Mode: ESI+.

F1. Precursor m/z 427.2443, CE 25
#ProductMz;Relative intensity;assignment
85.0288;100;C4H5O2+
86.0321;20;
95.0860;1;
121.1014;1;
127.1120;2;
144.1015;3;
145.1056;1;
157.0501;2;
171.0051;4;
189.0156;7;C8H6NaO4+
213.9405;2;
248.2449;3;
256.1637;2;
265.2547;2;
266.2547;4;
269.1754;1;
270.1805;2;
284.1963;2;
298.2083;2;
301.1405;38;C16H22NaO4+
312.2269;2;
315.1188;3;
367.2885;2;
368.2870;11;
427.2506;67;C24H36NaO5+ precursor
Result: Likely formula C24H36O5 ([M+Na]+, ion C24H36NaO5+). Confidence 0.80. The spectrum may be mixed. tR 116 s.
Chance of each structure for C24H36O5 [M+Na]+: 2-O-octanoyl 1-O-octyl benzene-1,2-dicarboxylate, CCCCCCCCOC(=O)c1ccccc1C(=O)OC(=O)CCCCCCC (0.18) | not listed (0.82)

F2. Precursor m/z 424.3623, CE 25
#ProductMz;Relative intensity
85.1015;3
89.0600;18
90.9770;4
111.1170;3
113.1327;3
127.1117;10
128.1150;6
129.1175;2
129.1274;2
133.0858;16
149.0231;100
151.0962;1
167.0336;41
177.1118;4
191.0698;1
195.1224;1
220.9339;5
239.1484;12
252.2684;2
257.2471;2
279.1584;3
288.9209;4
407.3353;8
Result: Composition C22H50NO6+; not identified further. The spectrum may be mixed. tR 120 s.

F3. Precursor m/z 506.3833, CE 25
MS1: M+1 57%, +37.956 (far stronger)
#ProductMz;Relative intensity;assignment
86.0965;3;
102.1279;100;C6H16N+
104.1071;2;
163.0148;1;
184.0733;1;
250.2527;1;
359.1814;3;
447.2740;2;
488.4819;1;
Result: Ion formula probably C30H52NO5+. Confidence 0.50. tR 118 s.

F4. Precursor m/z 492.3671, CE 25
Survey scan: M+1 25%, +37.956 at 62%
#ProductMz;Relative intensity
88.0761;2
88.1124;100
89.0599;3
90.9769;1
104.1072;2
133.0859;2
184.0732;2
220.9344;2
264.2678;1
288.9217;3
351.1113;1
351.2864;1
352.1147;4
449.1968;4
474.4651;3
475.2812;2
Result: Small ions: 88.1124 C5H14N+. Formula candidates: C29H50NO5+ (score 0.80, explains 55%). The first would be C29H49NO5 as [M+H]+. tR 120 s.

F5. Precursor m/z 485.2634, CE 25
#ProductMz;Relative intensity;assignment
91.0546;5;C7H7+
105.0700;2;
133.1010;100;C10H13+
146.9816;9;C2H5NaO4P+
147.0804;2;
149.0960;1;
171.1014;1;
339.2891;5;C21H39O3+
441.2381;1;
485.2632;46;C23H43NaO7P+ precursor
Result: Ion formula probably C23H43NaO7P+. This ion alone may not settle the call. Confidence 0.83. The spectrum may be mixed. tR 119 s.

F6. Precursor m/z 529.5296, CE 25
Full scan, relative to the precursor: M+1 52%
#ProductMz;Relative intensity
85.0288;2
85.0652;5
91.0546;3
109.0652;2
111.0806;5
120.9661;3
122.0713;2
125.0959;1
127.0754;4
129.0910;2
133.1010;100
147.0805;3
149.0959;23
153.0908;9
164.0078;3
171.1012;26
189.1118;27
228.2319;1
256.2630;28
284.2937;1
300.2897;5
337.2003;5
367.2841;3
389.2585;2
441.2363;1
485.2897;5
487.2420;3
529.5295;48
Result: Formula candidates: C32H69N2O3+ (score 0.70, explains 70%). The first would be C32H68N2O3 as [M+H]+. If C32H69N2O3+: fragment formulas: 300.2897 C18H38NO2+, 256.2630 C16H34NO+, 171.1012 C9H15O3+, 153.0908 C9H13O2+, 149.0959 C10H13O+, 133.1010 C10H13+, 111.0806 C7H11O+, 85.0652 C5H9O+. tR 120 s.

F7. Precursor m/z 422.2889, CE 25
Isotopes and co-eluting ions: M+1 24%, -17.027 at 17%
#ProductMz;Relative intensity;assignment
127.1116;100;C8H15O+
149.0231;4;
Result: Ion formula probably C24H40NO5+. Confidence 0.59. tR 119 s.

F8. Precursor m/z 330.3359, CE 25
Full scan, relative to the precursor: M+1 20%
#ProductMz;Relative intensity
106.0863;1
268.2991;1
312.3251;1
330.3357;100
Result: Composition C20H44NO2+; not identified further. tR 117 s.

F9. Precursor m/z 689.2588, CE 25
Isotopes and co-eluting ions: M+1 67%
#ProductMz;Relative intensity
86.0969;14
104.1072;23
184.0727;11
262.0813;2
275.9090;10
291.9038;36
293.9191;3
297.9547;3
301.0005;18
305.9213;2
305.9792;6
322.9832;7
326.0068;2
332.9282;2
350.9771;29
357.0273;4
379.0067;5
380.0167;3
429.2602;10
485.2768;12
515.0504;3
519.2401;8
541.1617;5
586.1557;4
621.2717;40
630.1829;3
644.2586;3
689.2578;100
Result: Small ions: 104.1072 C5H14NO+, 86.0969 C5H12N+. tR 118 s.

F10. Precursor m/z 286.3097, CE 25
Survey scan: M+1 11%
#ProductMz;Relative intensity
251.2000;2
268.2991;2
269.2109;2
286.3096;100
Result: Composition C18H40NO+; not identified further. This scan alone may not settle the call. tR 118 s.

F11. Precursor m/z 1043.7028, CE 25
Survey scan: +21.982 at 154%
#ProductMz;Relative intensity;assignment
86.0969;4;C5H12N+
104.1071;71;C5H14NO+
184.0730;64;C5H15NO4P+
258.1099;1;
339.2896;1;
504.3440;17;C26H51NO6P+
522.3544;100;
536.3698;2;
1043.7031;7;C52H105N2O14P2+ precursor
Result: Composition C52H105N2O14P2+; not identified further. Class: Glycerophospholipids. Confidence 0.99. tR 118 s.

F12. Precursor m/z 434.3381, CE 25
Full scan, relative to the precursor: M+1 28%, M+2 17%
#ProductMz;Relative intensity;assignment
86.0968;11;C5H12N+
124.9997;13;C2H6O4P+
154.1218;1;C9H16NO+
171.1486;1;
184.0729;12;C5H15NO4P+
389.3230;1;
434.3383;100;C23H49NO4P+ precursor
Result: Likely formula C23H48NO4P ([M+H]+, ion C23H49NO4P+). Confidence 0.82. tR 119 s.
Chance of each structure for C23H48NO4P [M+H]+: oleylphosphocholine, CCCCCCCCC=CCCCCCCCCOP(=O)([O-])OCC[N+](C)(C)C (0.30) | not listed (0.70)

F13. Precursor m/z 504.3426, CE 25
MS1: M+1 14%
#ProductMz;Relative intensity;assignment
81.0702;1;
86.0968;14;C5H12N+
104.1072;2;C5H14NO+
120.9660;1;
122.0714;1;
124.9998;2;C2H6O4P+
133.1009;1;C10H13+
134.1042;1;
163.0152;3;C5H8O4P+
164.0076;1;
181.0257;1;C5H10O5P+
184.0733;1;C5H15NO4P+
309.2792;1;C20H37O2+
341.2639;1;
363.2896;2;C23H39O3+
445.2709;9;C23H42O6P+ (loss of C3H9N)
461.2274;1;
504.3438;100;C26H51NO6P+ precursor
Result: Probably LPC 18:1, C26H52NO7P, as [M+H-H2O]+. Confidence 0.75. tR 116 s.

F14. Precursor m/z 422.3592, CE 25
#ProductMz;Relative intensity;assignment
127.1116;100;C8H15O+
149.0231;4;
422.3594;44;C24H49NNaO3+ precursor
Result: Ion formula probably C24H49NNaO3+. This ion alone may not settle the call. Confidence 0.90. The spectrum may be mixed. tR 118 s.

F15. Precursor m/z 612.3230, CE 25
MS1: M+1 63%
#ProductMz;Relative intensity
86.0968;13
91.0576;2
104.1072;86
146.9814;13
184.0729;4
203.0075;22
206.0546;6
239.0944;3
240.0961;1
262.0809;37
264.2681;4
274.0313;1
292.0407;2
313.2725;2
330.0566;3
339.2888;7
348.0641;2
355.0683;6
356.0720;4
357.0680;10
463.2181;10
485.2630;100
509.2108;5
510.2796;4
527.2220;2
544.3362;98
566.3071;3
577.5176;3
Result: Small ions: 104.1072 C5H14NO+, 86.0968 C5H12N+. tR 116 s.

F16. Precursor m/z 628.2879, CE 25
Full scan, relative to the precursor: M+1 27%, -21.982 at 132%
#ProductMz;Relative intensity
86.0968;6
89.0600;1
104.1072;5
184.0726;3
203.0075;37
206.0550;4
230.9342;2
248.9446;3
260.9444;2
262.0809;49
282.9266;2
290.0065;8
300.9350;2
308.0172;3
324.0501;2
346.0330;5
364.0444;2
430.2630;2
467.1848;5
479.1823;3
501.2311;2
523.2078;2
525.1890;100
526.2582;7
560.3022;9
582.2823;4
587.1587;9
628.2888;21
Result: Small ions: 86.0968 C5H12N+. Formula candidates: C25H52NNaO11PS+ (score 0.09, explains 92%). tR 119 s.

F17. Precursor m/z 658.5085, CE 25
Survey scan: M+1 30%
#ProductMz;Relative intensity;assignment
86.0963;1;
87.0444;7;C4H7O2+
89.0600;94;C4H9O2+
104.1071;17;
107.0704;1;
117.0911;1;
131.0700;4;
133.0857;100;C6H13O3+
175.0963;3;
177.1118;37;C8H17O4+
184.0727;2;
221.1384;7;C10H21O5+
239.1479;2;
265.1638;3;
283.1742;3;
309.1866;1;
327.2012;2;
353.2149;1;
371.2262;3;
415.2549;3;
454.8541;2;
459.2792;30;C20H43O11+
475.3392;2;
591.2277;2;
658.5067;5;C33H72NO11+ precursor
Result: Likely formula C33H68O11 ([M+NH4]+, ion C33H72NO11+). Class: Organooxygen compounds. Confidence 0.77. tR 121 s.
Chance of each structure for C33H68O11 [M+NH4]+: C13-Alcohol-10-ethoxylate, CCCCCCCCCCCCCOCCOCCOCCOCCOCCOCCOCCOCCOCCOCCO (0.23) | CCCCCCCCCCCC(C)OCCOCCOCCOCCOCCOCCOCCOCCOCCOCCO (0.20) | CC(C)CCCCCCCCCCOCCOCCOCCOCCOCCOCCOCCOCCOCCOCCO (0.05) | not listed (0.52)

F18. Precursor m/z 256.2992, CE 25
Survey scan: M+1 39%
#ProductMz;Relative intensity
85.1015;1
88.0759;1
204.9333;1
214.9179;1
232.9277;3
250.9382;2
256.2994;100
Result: Ion formula probably C17H38N+. The call may need more than this one scan. tR 120 s.

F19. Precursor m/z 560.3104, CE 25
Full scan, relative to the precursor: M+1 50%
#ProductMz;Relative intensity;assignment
86.0968;15;C5H12N+
104.1072;100;C5H14NO+
162.9555;5;C2H5KO4P+
184.0732;4;
430.2623;3;
445.2012;2;
457.2034;2;
499.1733;7;
501.2368;47;C23H43KO7P+ (loss of C3H9N)
504.2760;2;
508.7524;1;
514.2180;1;
560.3087;37;C26H52KNO7P+ precursor
Result: Probably LPC 18:1, C26H52NO7P, as [M+K]+. Confidence 0.88. tR 116 s.

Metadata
Source: Homo sapiens
MS platform: ABI Sciex 6600 TripleTOF
Genotype: wild type
Material: Cultured cells
Strain: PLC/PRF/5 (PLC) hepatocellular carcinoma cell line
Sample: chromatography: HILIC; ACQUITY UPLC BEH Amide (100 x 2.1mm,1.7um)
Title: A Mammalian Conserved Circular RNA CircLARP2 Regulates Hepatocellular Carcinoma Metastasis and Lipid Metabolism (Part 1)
